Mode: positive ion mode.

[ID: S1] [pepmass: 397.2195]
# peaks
[397.220, 999] "precursor"
[365.193, 195] "C18H30NaO6+"
[379.209, 67] "C19H32NaO6+"
[277.177, 46] "C15H26NaO3+"
[347.185, 35]
[366.198, 34]
Result: C19H34NaO7+; most likely C19H34O7 as [M+Na]+. No structure assigned. RT = 5.9 min.
Structure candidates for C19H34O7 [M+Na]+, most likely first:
CCC(O)C(C)=CC(O)CCCC1(OC)CC(C)C(CC(=O)OC)OO1: 33%
other: 67%

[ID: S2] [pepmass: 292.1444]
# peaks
[292.144, 999] "precursor"
[277.120, 156]
[276.113, 132] "C17H14N3O+"
[278.124, 27]
[147.067, 22]
[91.054, 18] "C7H7+"
[261.101, 17] "C17H13N2O+"
[148.075, 16] "C9H10NO+"
[214.097, 16] "C12H12N3O+"
[146.060, 12] "C9H8NO+"
[160.075, 11] "C10H10NO+"
[187.086, 10] "C11H11N2O+"
[174.079, 10]
[262.100, 9]
Result: C18H18N3O+; most likely C18H17N3O as [M+H]+. No structure assigned. RT = 5.9 min

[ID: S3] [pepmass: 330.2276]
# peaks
[295.190, 999] "C17H27O4+"
[109.101, 434] "C8H13+"
[125.059, 273] "C7H9O2+"
[296.194, 152]
[97.064, 72] "C6H9O+"
[107.085, 67] "C8H11+"
[127.112, 62] "C8H15O+"
[277.181, 53] "C17H25O3+"
[95.086, 50] "C7H11+"
[110.104, 41]
[147.117, 41] "C11H15+"
Result: C17H32NO5+; most likely C17H28O5 as [M+NH4]+. No structure assigned. RT = 6.3 min

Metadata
Organism or sample type: Dictyonella (sponge)
Sample metadata: extract: dichloromethane-methanol (1:1); material: frozen sponge tissue; setting: Solomon Islands; method: C18 reversed phase, positive ESI, Bruker ImpactII Qq-TOF
Title: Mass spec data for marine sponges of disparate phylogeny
Keywords: Marine sponge, Natural products
